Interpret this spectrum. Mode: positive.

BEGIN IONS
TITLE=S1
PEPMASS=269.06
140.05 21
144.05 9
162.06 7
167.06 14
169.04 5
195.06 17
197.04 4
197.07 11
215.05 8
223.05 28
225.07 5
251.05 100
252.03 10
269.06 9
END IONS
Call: C14H9N2O4+; most likely C14H8N2O4 as [M+H]+. No structure assigned. Elutes at 120 s.

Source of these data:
Mass spectrometer: Maxis II HD Bruker q-TOF
This injection: run type: standard
Title: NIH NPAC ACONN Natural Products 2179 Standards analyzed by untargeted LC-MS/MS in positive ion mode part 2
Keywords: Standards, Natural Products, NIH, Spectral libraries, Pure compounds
